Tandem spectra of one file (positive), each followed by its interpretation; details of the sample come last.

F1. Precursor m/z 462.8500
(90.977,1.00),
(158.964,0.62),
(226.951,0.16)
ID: Likely salt cluster ion: C4H8O10Cl2Na6K+. Estimated probability 0.87. Observed at 7.3 min.

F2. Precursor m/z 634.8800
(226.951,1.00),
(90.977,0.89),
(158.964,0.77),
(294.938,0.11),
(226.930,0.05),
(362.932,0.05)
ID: Likely inorganic or metal-containing ion. Estimated probability 0.80. Observed at 7.3 min.

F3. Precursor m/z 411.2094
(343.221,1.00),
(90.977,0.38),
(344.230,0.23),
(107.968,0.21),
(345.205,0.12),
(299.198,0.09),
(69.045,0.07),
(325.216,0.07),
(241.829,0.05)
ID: Low-mass fragments fit 69.045 C3H5N2+. Formula candidates: C19H28N6NaO3+ (82% of fragment height). Observed at 7.0 min.

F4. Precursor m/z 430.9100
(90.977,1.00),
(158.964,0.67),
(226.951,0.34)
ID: Likely inorganic or metal-containing ion. Estimated probability 0.80. Observed at 7.4 min.

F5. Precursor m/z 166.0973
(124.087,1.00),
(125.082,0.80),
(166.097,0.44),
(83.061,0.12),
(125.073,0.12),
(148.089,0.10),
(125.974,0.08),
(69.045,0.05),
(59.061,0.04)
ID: Losses from the precursor: C2H2O to 124.087. Ion C8H12N3O+, likely [M+H]+ of C8H11N3O; structure open. Estimated probability 0.88. Observed at 7.1 min.
Possible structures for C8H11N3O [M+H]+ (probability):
- N-(2,5-dimethylpyrimidin-4-yl)acetamide, CC(=O)Nc1nc(C)ncc1C (in silico): 0.09
- CC(=O)Nc1cnc(C)nc1C (in silico): 0.04
- CC(=O)Nc1nc(C)cnc1C (in silico): 0.04
- other: 0.83

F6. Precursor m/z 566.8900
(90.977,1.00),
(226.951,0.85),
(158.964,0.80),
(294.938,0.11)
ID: Likely inorganic or metal-containing ion. Estimated probability 0.80. Observed at 7.2 min.

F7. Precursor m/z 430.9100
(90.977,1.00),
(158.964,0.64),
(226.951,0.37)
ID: Likely inorganic or metal-containing ion. Estimated probability 0.80. Observed at 7.2 min.

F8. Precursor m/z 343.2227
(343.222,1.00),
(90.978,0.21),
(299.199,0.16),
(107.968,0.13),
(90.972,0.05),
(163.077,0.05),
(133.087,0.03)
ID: Best ion formula, uncertain: C20H32NaO3+. This scan alone may not settle the call. Observed at 7.1 min.

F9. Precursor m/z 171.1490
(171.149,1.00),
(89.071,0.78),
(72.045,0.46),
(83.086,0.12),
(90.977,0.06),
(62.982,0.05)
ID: Likely 3-Cyclohexyl-1,1-dimethylurea, CN(C)C(=O)NC1CCCCC1 (C9H18N2O, [M+H]+). Estimated probability 0.72. Observed at 7.1 min.
Possible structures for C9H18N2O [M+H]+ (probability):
- 3-Cyclohexyl-1,1-dimethylurea, CN(C)C(=O)NC1CCCCC1: 0.72
- other: 0.28

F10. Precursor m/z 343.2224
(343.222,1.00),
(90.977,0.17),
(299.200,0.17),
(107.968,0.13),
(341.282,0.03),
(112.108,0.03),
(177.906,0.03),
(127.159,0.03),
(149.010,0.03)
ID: Best ion formula, uncertain: C20H32NaO3+. This scan alone may not settle the call. Observed at 7.3 min.

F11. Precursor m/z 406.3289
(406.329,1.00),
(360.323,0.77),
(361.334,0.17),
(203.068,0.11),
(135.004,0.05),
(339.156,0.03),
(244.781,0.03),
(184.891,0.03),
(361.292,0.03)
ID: Losses from the precursor: CH2O2 to 360.323. Tentatively 2-(hexadecylamino)-3-(4-hydroxyphenyl)propanoic acid, CCCCCCCCCCCCCCCCNC(Cc1ccc(O)cc1)C(=O)O or a related isomer (C25H43NO3, [M+H]+). This scan alone may not settle the call. Estimated probability 0.54. Observed at 7.1 min.
Possible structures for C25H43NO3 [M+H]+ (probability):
- 2-(hexadecylamino)-3-(4-hydroxyphenyl)propanoic acid, CCCCCCCCCCCCCCCCNC(Cc1ccc(O)cc1)C(=O)O: 0.54
- 2-amino-3-(4-hexadecoxyphenyl)propanoic acid, CCCCCCCCCCCCCCCCOc1ccc(CC(N)C(=O)O)cc1: 0.03
- other: 0.43

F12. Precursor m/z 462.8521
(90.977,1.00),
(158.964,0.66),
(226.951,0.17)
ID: Likely salt cluster ion: C4H8O10Cl2Na6K+. Estimated probability 0.87. Observed at 7.2 min.

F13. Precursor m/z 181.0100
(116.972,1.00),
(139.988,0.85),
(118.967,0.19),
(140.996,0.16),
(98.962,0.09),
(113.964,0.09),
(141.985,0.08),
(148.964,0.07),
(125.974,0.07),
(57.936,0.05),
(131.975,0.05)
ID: Likely inorganic or metal-containing ion. Estimated probability 0.80. Observed at 7.1 min.

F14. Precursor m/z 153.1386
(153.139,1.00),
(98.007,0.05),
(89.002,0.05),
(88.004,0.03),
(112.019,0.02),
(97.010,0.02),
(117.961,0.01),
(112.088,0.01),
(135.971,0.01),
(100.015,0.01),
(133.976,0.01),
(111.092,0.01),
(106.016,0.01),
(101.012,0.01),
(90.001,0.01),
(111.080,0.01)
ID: Losses from the precursor: C3H6 to 111.092. Composition C9H17N2+; not identified further. This ion alone may not settle the call. Observed at 7.1 min.

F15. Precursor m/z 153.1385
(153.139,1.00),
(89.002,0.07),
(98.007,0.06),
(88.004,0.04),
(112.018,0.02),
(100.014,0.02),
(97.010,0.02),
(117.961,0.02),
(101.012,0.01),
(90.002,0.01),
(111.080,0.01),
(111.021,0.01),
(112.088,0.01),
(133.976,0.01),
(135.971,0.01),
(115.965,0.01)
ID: Best ion formula, uncertain: C9H17N2+. This ion alone may not settle the call. Observed at 7.3 min.

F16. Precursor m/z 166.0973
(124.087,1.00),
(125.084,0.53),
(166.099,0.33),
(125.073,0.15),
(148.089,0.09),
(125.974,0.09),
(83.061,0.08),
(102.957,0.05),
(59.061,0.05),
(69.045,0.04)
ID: Losses from the precursor: C2H2O to 124.087. Ion C8H12N3O+, likely [M+H]+ of C8H11N3O; structure open. Estimated probability 0.88. Observed at 7.4 min.
Possible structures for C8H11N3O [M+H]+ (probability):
- N-(2,5-dimethylpyrimidin-4-yl)acetamide, CC(=O)Nc1nc(C)ncc1C (in silico): 0.09
- CC(=O)Nc1cnc(C)nc1C (in silico): 0.04
- CC(=O)Nc1nc(C)cnc1C (in silico): 0.04
- other: 0.83

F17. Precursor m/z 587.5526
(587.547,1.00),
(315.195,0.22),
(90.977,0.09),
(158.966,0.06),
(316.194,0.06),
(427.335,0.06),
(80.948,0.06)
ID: Likely inorganic or metal-containing ion. Estimated probability 0.80. Observed at 7.0 min.

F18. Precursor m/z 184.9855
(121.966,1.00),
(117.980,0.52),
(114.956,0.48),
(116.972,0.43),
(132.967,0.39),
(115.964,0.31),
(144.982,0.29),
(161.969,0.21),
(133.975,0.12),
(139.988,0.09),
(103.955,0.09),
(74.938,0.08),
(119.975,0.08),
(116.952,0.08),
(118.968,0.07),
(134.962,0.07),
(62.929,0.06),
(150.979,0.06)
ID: Likely inorganic or metal-containing ion. Estimated probability 0.80. Observed at 7.3 min.

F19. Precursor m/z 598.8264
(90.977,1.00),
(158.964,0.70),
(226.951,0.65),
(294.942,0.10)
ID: Likely inorganic or metal-containing ion. Estimated probability 0.80. Observed at 7.1 min.

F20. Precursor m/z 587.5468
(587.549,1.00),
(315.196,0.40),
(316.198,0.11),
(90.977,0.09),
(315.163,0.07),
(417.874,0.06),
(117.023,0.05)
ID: Likely inorganic or metal-containing ion. This scan alone may not settle the call. Estimated probability 0.78. Observed at 7.3 min.

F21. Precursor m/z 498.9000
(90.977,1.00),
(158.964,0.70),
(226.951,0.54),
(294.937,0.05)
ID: Likely salt cluster ion: C7H3O10F6Na6+. Estimated probability 0.96. Observed at 7.2 min.

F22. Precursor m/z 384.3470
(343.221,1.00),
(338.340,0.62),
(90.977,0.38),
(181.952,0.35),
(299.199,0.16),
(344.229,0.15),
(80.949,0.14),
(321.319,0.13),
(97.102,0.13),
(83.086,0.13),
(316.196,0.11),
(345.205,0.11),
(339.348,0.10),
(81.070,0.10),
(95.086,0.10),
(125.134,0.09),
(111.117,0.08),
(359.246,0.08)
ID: Losses from the precursor: CH2O2 to 338.340. Best ion formula, uncertain: C23H46NO3+. Some main peaks are unassigned, so the spectrum may be mixed. Observed at 7.1 min.

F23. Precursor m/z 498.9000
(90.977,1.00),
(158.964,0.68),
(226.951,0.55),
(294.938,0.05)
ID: Likely salt cluster ion: C7H3O10F6Na6+. Estimated probability 0.96. Observed at 7.1 min.

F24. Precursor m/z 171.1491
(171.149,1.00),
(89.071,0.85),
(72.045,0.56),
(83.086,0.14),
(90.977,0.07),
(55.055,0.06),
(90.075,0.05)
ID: Likely 3-Cyclohexyl-1,1-dimethylurea, CN(C)C(=O)NC1CCCCC1 (C9H18N2O, [M+H]+). Estimated probability 0.72. Observed at 7.2 min.
Possible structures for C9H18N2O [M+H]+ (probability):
- 3-Cyclohexyl-1,1-dimethylurea, CN(C)C(=O)NC1CCCCC1: 0.72
- other: 0.28

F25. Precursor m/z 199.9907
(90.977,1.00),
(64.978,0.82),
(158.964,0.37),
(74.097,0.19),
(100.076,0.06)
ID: Likely inorganic or metal-containing ion. Estimated probability 0.80. Observed at 7.1 min.

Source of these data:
Organism or sample type: Homo sapiens
Acquired on: Q Exactive
Preparation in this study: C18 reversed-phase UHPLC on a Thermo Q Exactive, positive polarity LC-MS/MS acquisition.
Method: C18 RP-UHPLC, positive mode, Q Exactive
Material: feces
Data set: ONR HumanStudy
MassIVE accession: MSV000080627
